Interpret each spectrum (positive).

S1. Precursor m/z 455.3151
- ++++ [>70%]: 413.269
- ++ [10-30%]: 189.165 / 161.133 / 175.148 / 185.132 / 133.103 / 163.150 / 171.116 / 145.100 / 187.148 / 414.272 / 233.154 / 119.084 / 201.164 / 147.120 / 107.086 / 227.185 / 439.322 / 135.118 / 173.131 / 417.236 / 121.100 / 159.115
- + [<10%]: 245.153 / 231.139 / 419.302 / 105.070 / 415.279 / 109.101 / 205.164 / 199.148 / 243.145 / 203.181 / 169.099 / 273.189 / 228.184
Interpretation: Tentative composition C29H43O4+. Another ion of the same compound would help confirm this. tR 5.6 min.

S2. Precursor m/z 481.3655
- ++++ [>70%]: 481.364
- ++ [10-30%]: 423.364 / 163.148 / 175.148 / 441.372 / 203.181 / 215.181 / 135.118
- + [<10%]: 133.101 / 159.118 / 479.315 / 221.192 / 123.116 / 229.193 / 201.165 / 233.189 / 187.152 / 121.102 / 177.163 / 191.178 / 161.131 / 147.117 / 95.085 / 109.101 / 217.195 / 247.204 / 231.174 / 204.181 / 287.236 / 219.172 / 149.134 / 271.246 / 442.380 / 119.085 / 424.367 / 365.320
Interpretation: Ion C30H50NaO3+, likely [M+Na]+ of C30H50O3; structure open. Confidence 0.84. tR 7.3 min.
Annotated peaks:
95.085 C7H11+
109.101 C8H13+
119.085 C9H11+
121.102 C9H13+
123.116 C9H15+
133.101 C10H13+
135.118 C10H15+
147.117 C11H15+
159.118 C12H15+
163.148 C12H19+
175.148 C13H19+
201.165 C15H21+
203.181 C15H23+
217.195 C16H25+
247.204 C15H28NaO+
287.236 C18H32NaO+
423.364 C30H47O+ (loss of H3NaO2)
481.364 precursor

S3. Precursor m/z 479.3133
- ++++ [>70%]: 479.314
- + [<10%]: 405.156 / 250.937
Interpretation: Ion formula C29H44NaO4+; adduct and structure open. Another ion of the same compound would help confirm this. tR 6.3 min.

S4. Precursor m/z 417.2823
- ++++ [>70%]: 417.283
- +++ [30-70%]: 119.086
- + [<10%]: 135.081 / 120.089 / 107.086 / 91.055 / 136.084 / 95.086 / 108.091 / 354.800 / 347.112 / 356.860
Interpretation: Low-mass fragments fit 135.081 C9H11O+, 119.086 C9H11+, 107.086 C8H11+. Formula: undetermined. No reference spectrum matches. tR 5.8 min.

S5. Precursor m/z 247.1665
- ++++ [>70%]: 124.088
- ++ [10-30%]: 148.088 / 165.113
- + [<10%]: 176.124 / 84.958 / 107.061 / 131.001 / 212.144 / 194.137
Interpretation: Tentative composition C12H19N6+. Confidence 0.74. tR 7.0 min.
Annotated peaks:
107.061 C6H7N2+
124.088 C6H10N3+
148.088 C8H10N3+ (loss of C4H9N3)
165.113 C8H13N4+ (loss of C4H6N2)

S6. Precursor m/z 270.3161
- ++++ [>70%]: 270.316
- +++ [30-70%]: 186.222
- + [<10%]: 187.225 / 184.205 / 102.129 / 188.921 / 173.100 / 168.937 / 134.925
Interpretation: Ion formula C18H40N+; adduct and structure open. Likely class: Organonitrogen compounds. This scan alone may not settle the call. Confidence 0.97. tR 6.1 min.
Annotated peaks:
102.129 C6H16N+
186.222 C12H28N+ (loss of C6H12)
270.316 precursor

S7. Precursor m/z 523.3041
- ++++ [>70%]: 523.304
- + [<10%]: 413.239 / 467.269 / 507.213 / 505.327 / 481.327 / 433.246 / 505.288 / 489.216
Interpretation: Ion formula C30H44NaO6+; adduct and structure open. Another ion of the same compound would help confirm this. tR 5.6 min.

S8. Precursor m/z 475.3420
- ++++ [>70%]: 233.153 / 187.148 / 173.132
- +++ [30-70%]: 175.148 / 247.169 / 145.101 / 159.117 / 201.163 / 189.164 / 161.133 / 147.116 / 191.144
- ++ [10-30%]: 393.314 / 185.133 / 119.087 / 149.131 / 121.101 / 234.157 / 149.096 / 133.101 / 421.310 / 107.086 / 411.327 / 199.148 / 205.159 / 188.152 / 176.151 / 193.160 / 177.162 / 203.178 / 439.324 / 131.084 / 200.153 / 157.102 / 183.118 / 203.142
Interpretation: Ion C29H47O5+, likely [M+H]+ of C29H46O5; structure open. Likely class: Prenol lipids. Confidence 0.92. tR 5.2 min.
Annotated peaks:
107.086 C8H11+
121.101 C9H13+
133.101 C10H13+
145.101 C11H13+
149.096 C10H13O+
157.102 C12H13+
159.117 C12H15+
161.133 C12H17+
173.132 C13H17+
175.148 C13H19+
183.118 C14H15+
185.133 C14H17+
187.148 C14H19+
189.164 C14H21+
191.144 C13H19O+
199.148 C15H19+
201.163 C15H21+
205.159 C14H21O+
247.169 C16H23O2+
411.327 C28H43O2+ (loss of CH2O2 + H2O)
421.310 C29H41O2+ (loss of 3 H2O)

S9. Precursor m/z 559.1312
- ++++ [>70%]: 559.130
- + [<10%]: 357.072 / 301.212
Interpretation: Reads as siloxane background ion. This scan alone may not settle the call. Confidence 0.91. tR 8.4 min.

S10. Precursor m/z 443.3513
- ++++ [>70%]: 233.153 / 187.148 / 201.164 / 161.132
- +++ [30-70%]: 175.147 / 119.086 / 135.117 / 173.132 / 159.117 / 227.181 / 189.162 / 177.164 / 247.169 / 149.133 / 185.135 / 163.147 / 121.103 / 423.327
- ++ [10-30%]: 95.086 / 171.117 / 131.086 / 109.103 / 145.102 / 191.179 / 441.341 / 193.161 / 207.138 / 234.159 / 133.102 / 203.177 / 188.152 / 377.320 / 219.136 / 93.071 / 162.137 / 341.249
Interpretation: Ion C29H47O3+, likely [M+H]+ of C29H46O3; structure open. Confidence 0.77. tR 6.6 min.
Annotated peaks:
93.071 C7H9+
95.086 C7H11+
119.086 C9H11+
131.086 C10H11+
133.102 C10H13+
135.117 C10H15+
145.102 C11H13+
149.133 C11H17+
159.117 C12H15+
161.132 C12H17+
171.117 C13H15+
177.164 C13H21+
201.164 C15H21+
207.138 C13H19O2+
227.181 C17H23+
233.153 C15H21O2+
247.169 C16H23O2+
341.249 C23H33O2+

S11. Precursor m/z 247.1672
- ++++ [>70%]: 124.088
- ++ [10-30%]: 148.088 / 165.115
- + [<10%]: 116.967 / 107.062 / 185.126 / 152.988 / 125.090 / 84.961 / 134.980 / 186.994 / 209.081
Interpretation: Tentative composition C12H19N6+. This scan alone may not settle the call. Confidence 0.79. tR 7.6 min.
Annotated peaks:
124.088 C6H10N3+
165.115 C8H13N4+ (loss of C4H6N2)

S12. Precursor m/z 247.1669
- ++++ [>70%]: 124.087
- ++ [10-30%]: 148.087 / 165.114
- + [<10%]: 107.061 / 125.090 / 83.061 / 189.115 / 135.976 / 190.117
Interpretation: Tentative composition C12H19N6+. Confidence 0.74. tR 9.1 min.
Annotated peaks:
83.061 C4H7N2+
107.061 C6H7N2+
124.087 C6H10N3+
148.087 C8H10N3+ (loss of C4H9N3)
165.114 C8H13N4+ (loss of C4H6N2)

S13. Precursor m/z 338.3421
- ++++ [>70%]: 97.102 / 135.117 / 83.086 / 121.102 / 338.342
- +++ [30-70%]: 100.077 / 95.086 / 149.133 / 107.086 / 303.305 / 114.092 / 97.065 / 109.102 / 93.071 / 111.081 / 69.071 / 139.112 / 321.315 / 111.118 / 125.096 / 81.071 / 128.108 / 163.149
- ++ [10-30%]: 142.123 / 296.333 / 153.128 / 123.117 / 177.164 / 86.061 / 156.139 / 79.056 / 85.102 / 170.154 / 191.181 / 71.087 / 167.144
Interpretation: Ion C22H44NO+, likely [M+H]+ of C22H43NO; structure open. Likely class: Fatty Acyls. Confidence 0.97. tR 9.2 min.
Annotated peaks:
69.071 C5H9+
81.071 C6H9+
83.086 C6H11+
85.102 C6H13+
86.061 C4H8NO+
93.071 C7H9+
95.086 C7H11+
97.065 C6H9O+
97.102 C7H13+
100.077 C5H10NO+
107.086 C8H11+
109.102 C8H13+
111.081 C7H11O+
111.118 C8H15+
114.092 C6H12NO+
121.102 C9H13+
123.117 C9H15+
125.096 C8H13O+
128.108 C7H14NO+
135.117 C10H15+
139.112 C9H15O+
142.123 C8H16NO+
149.133 C11H17+
153.128 C10H17O+
156.139 C9H18NO+
163.149 C12H19+
167.144 C11H19O+
170.154 C10H20NO+
177.164 C13H21+
296.333 C20H42N+ (loss of C2H2O)
303.305 C22H39+ (loss of H2O + NH3)
321.315 C22H41O+ (loss of NH3)
338.342 precursor

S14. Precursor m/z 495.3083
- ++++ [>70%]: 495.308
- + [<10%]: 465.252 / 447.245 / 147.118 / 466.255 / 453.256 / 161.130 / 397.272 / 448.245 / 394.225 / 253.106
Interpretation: Tentative composition C29H44NaO5+. This scan alone may not settle the call. tR 5.2 min.

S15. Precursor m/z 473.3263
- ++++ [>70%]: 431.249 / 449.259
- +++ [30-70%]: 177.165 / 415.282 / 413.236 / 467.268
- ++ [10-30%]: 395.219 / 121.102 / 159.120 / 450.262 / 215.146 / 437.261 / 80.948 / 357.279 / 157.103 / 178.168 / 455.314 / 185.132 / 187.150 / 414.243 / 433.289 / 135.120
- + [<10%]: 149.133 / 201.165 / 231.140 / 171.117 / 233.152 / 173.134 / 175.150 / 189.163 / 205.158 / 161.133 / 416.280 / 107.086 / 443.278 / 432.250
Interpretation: Ion formula C29H45O5+; adduct and structure open. This scan alone may not settle the call. Much of the strong signal is not assigned to this ion. tR 6.0 min.

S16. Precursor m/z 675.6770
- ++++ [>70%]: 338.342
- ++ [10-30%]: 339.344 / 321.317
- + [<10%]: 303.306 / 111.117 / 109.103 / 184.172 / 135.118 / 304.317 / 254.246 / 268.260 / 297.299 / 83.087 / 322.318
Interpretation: Ion formula C44H87N2O2+; adduct and structure open. This scan alone may not settle the call. Confidence 0.95. tR 9.2 min.
Annotated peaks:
83.087 C6H11+
111.117 C8H15+
135.118 C10H15+
303.306 C22H39+
321.317 C22H41O+
338.342 C22H44NO+

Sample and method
Organism or sample type: Mus musculus
MS platform: maXis
Genotype: TH-Cre
Treatment: activating DREADD virus with C21
Material: feces
Time: before C21
Accession: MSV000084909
